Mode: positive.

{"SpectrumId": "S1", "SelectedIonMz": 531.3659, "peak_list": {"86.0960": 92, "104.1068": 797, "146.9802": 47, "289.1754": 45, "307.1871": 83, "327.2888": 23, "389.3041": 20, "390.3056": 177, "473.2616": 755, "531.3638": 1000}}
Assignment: Fragments with one fitting formula: 104.1068 C5H14NO+, 86.0960 C5H12N+.

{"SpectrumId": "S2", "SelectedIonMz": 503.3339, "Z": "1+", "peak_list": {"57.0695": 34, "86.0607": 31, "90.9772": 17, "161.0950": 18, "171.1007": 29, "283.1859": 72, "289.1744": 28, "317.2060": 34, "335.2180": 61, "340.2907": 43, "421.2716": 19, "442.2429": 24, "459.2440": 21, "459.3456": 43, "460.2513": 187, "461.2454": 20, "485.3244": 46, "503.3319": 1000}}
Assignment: Mass differences fit H2O to 485.3244, CO2 to 459.3456. Fragments with one fitting formula: 86.0607 C4H8NO+, 57.0695 C4H9+.

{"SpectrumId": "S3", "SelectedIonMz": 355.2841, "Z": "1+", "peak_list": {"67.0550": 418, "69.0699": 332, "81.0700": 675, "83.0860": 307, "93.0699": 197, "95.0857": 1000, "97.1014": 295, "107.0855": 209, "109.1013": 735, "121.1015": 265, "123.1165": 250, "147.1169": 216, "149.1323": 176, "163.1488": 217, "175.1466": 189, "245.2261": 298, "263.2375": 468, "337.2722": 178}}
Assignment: Ion C21H39O4+, likely [M+H]+ of C21H38O4; structure open.
Annotated peaks: 67.0550: C5H7+; 69.0699: C5H9+; 81.0700: C6H9+; 83.0860: C6H11+; 93.0699: C7H9+; 95.0857: C7H11+; 97.1014: C7H13+; 107.0855: C8H11+; 109.1013: C8H13+; 121.1015: C9H13+; 123.1165: C9H15+; 147.1169: C11H15+; 149.1323: C11H17+; 163.1488: C12H19+; 175.1466: C13H19+; 245.2261: C18H29+; 263.2375: C18H31O+ loss of C3H8O3; 337.2722: C21H37O3+ loss of H2O

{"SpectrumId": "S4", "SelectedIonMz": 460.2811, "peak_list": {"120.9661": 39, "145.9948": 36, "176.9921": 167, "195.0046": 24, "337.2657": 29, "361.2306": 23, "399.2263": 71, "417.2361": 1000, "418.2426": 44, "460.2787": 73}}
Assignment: Tentatively the lipid LPE O-16:1 (C21H44NO6P, [M+Na]+).
Annotated peaks: 176.9921: C3H7NaO5P+; 399.2263: C19H37NaO5P+ loss of C2H7NO; 417.2361: C19H39NaO6P+ loss of C2H5N; 460.2787: precursor

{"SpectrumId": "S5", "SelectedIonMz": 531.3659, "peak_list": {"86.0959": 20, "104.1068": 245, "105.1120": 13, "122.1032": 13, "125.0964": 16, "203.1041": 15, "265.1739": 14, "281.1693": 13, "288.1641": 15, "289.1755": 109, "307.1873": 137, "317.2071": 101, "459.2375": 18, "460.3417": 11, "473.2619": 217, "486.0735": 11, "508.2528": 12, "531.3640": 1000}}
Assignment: Fragments with one fitting formula: 104.1068 C5H14NO+, 86.0959 C5H12N+.

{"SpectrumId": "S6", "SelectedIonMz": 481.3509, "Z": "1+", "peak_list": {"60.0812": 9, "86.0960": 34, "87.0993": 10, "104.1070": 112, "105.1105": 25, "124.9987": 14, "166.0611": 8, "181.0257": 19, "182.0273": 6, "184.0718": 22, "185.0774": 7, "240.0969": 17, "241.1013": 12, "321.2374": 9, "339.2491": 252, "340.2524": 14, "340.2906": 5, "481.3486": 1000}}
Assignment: Fragments with one fitting formula: 104.1070 C5H14NO+, 86.0960 C5H12N+.

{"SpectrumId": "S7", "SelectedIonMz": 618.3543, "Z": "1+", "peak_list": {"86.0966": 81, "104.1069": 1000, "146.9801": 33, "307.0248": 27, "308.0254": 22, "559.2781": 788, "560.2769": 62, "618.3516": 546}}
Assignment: Probably LPC 24:6, C32H54NO7P, as [M+Na]+.
Annotated peaks: 86.0966: C5H12N+; 104.1069: C5H14NO+; 559.2781: C29H45NaO7P+ loss of C3H9N; 560.2769: C28H44NNaO7P+ loss of C4H10; 618.3516: precursor

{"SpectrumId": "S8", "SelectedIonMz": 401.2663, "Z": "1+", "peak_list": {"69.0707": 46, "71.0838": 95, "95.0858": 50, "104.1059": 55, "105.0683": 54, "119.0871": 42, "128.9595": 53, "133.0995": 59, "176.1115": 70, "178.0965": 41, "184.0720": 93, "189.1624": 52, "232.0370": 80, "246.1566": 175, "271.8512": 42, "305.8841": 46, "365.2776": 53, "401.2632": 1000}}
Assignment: Fragments with one fitting formula: 104.1059 C5H14NO+, 95.0858 C7H11+, 69.0707 C5H9+.

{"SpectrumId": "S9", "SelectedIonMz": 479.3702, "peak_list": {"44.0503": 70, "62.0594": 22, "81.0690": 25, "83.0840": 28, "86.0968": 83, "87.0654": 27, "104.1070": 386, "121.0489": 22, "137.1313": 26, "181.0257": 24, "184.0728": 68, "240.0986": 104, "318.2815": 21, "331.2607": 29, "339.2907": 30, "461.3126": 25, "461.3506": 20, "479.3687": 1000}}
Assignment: Fragments with one fitting formula: 104.1070 C5H14NO+, 86.0968 C5H12N+, 62.0594 C2H8NO+, 44.0503 C2H6N+.

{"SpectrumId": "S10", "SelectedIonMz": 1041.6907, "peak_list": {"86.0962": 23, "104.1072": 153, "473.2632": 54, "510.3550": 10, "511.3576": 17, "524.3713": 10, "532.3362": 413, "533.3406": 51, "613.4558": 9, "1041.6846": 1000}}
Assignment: Fragments with one fitting formula: 104.1072 C5H14NO+, 86.0962 C5H12N+.

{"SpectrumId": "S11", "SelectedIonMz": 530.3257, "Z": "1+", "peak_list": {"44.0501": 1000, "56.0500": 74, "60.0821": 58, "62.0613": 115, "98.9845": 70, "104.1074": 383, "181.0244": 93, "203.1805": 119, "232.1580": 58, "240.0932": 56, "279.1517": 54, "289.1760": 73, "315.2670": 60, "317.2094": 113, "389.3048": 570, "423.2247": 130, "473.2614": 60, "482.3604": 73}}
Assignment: Tentative composition C27H49NO7P+. Class: Glycerophospholipids.
Annotated peaks: 44.0501: C2H6N+; 56.0500: C3H6N+; 98.9845: H4O4P+; 104.1074: C5H14NO+; 181.0244: C5H10O5P+; 203.1805: C15H23+; 315.2670: C22H35O+; 317.2094: C20H29O3+; 389.3048: C25H41O3+

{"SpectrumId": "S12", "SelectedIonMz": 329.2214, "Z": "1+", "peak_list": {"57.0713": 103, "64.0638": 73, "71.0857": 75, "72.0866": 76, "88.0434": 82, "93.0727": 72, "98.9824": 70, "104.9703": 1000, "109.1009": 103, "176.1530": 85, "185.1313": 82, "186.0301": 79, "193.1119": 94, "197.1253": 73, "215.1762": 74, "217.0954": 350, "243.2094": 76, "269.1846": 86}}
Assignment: Fragments with one fitting formula: 109.1009 C8H13+, 71.0857 C5H11+.

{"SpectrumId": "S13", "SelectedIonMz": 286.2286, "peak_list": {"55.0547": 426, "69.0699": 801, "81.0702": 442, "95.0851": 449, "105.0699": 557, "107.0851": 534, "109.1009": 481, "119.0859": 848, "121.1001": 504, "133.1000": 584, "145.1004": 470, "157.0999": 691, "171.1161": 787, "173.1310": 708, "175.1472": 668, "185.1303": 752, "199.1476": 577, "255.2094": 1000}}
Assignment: Fragments with one fitting formula: 171.1161 C13H15+, 145.1004 C11H13+, 119.0859 C9H11+, 109.1009 C8H13+, 107.0851 C8H11+, 105.0699 C8H9+, 95.0851 C7H11+, 81.0702 C6H9+, 69.0699 C5H9+, 55.0547 C4H7+.

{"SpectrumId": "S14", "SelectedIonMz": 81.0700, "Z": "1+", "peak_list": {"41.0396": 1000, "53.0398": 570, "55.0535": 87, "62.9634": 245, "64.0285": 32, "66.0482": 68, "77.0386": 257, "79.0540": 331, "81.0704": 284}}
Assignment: Possibly a dimer of the ion at 41.0396. Fragments with one fitting formula: 79.0540 C6H7+, 55.0535 C4H7+, 41.0396 C3H5+.

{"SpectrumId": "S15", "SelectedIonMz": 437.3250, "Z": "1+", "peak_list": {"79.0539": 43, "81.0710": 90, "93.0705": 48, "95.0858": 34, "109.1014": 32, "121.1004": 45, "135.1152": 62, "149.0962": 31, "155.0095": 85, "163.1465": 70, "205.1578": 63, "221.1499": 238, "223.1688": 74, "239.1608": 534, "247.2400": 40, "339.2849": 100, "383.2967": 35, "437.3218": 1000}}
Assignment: Fragments with one fitting formula: 109.1014 C8H13+, 95.0858 C7H11+, 93.0705 C7H9+, 81.0710 C6H9+, 79.0539 C6H7+.

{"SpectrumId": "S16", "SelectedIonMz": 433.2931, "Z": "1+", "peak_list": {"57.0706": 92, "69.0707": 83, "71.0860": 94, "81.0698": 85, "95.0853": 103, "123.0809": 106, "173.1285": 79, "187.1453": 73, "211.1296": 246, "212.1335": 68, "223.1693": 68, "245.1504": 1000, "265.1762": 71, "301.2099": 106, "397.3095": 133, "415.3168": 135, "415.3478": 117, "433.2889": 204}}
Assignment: Tentative composition C26H41O5+. This spectrum alone may not be enough to confirm it. Much of the strong signal is not assigned to this ion.

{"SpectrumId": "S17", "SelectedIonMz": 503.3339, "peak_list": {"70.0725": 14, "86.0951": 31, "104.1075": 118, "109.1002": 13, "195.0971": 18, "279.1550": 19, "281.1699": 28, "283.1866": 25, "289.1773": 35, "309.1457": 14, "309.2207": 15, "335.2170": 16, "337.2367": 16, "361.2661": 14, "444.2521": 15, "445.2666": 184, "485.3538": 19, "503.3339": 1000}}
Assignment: Fragments with one fitting formula: 104.1075 C5H14NO+, 86.0951 C5H12N+.

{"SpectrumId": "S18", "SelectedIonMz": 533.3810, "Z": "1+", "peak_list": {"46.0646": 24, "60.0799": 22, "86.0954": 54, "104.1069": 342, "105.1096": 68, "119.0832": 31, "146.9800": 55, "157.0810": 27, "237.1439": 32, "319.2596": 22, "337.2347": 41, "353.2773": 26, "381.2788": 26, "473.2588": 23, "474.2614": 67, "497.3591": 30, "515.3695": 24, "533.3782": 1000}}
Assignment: Fragments with one fitting formula: 104.1069 C5H14NO+, 86.0954 C5H12N+, 60.0799 C3H10N+, 46.0646 C2H8N+.

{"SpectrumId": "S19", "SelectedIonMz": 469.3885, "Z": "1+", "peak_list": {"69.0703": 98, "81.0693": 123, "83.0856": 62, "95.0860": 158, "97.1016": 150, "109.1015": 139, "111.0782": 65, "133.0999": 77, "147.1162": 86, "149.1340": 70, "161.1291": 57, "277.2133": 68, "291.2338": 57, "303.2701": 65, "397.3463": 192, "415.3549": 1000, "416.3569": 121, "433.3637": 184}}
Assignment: Tentative composition C28H53O5+.
Candidates for C28H52O5 [M+H]+, with the chance of each: 0.07 CCCCCCCC(O)CCCCCCC(C(=O)O)C(O)CCC1(O)CCC2(CCCC2)C1; 0.04 CCCCCCCC(O)C=CC=C(CCCCC(CCC(=O)O)CCC(C)C)CC(O)CO (in silico); 0.03 11-oxooctacosanedioic acid, O=C(O)CCCCCCCCCCCCCCCCC(=O)CCCCCCCCCC(=O)O; 0.86 something else
Annotated peaks: 69.0703: C5H9+; 81.0693: C6H9+; 83.0856: C6H11+; 95.0860: C7H11+; 97.1016: C7H13+; 109.1015: C8H13+; 133.0999: C10H13+; 147.1162: C11H15+; 397.3463: C28H45O+ loss of H8O4; 415.3549: C28H47O2+ loss of 3 H2O; 433.3637: C28H49O3+ loss of 2 H2O

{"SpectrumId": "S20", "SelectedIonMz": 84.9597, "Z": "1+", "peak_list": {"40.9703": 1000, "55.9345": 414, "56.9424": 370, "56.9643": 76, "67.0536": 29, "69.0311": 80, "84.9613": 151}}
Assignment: Reads as inorganic or metal-containing ion.

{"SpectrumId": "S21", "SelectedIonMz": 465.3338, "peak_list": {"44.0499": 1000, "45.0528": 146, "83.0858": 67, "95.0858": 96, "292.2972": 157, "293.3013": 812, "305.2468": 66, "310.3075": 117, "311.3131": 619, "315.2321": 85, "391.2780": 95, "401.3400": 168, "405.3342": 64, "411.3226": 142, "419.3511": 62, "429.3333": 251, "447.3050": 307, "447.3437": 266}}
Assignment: Fragments with one fitting formula: 95.0858 C7H11+, 83.0858 C6H11+, 44.0499 C2H6N+.

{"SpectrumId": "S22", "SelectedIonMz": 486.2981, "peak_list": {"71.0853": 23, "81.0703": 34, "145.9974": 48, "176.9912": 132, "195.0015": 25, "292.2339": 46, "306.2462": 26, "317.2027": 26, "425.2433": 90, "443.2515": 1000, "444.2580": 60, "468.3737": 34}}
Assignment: Probably LPE O-18:2, C23H46NO6P, as [M+Na]+.
Annotated peaks: 145.9974: C2H6NNaO3P+; 176.9912: C3H7NaO5P+; 425.2433: C21H39NaO5P+ loss of C2H7NO; 443.2515: C21H41NaO6P+ loss of C2H5N

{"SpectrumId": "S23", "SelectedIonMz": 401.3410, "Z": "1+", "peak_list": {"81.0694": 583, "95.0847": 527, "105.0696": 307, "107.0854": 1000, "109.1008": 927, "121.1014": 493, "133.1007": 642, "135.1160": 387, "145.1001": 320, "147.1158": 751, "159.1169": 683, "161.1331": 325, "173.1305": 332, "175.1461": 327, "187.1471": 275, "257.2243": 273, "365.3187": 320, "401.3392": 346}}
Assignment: [M+H]+ of C27H44O2; probably Calcidiol, C=C1CCC(O)CC1=CC=C1CCCC2(C)C1CCC2C(C)CCCC(C)(C)O or a near isomer. Class: Steroids and steroid derivatives.
Candidates for C27H44O2 [M+H]+, with the chance of each: 0.42 Calcidiol, C=C1CCC(O)CC1=CC=C1CCCC2(C)C1CCC2C(C)CCCC(C)(C)O; 0.12 C=C1CCC(=CC=C2CCCC3(C)C2CCC3C(C)CCCC(C)(C)O)CC1O; 0.07 20S-hydroxycholecalciferol, C=C1CCC(O)CC1=CC=C1CCCC2(C)C1CCC2C(C)(O)CCCC(C)C; 0.07 cholesta-5,7-dien-3beta,25-diol, CC(CCCC(C)(C)O)C1CCC2C3=CC=C4CC(O)CCC4(C)C3CCC21C; 0.05 C=C1CCC(O)CC1=CC=C1CCCC2(C)C1CCC2C(C)CCCC(C)CO; 0.27 something else
Annotated peaks: 81.0694: C6H9+; 95.0847: C7H11+; 105.0696: C8H9+; 107.0854: C8H11+; 109.1008: C8H13+; 121.1014: C9H13+; 133.1007: C10H13+; 135.1160: C10H15+; 145.1001: C11H13+; 147.1158: C11H15+; 159.1169: C12H15+; 161.1331: C12H17+; 187.1471: C14H19+; 257.2243: C19H29+; 365.3187: C27H41+ loss of 2 H2O; 401.3392: precursor

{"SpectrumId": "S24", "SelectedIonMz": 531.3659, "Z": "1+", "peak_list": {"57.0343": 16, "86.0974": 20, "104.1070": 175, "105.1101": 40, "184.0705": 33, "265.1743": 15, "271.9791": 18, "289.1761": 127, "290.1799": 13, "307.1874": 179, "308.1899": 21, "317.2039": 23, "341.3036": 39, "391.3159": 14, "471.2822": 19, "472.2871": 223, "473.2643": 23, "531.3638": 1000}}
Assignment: The ion is C30H52NaO6+. This scan alone may not settle the call.

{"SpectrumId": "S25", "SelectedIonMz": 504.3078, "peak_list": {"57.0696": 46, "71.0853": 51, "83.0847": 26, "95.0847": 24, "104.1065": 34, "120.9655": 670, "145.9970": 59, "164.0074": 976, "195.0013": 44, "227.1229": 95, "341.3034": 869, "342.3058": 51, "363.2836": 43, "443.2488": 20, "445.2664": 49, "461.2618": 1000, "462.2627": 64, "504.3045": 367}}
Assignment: Ion C23H48NNaO7P+, likely [M+Na]+ of C23H48NO7P; structure open. Class: Glycerophospholipids.
Annotated peaks: 57.0696: C4H9+; 71.0853: C5H11+; 145.9970: C2H6NNaO3P+; 164.0074: C2H8NNaO4P+; 195.0013: C3H9NaO6P+; 341.3034: C21H41O3+; 363.2836: C21H40NaO3+; 445.2664: C21H43NaO6P+ loss of C2H5NO; 461.2618: C21H43NaO7P+ loss of C2H5N; 504.3045: precursor

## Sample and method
Organism or sample type: Homo sapiens
Instrument: 6545 Q-TOF LC/MS
Title: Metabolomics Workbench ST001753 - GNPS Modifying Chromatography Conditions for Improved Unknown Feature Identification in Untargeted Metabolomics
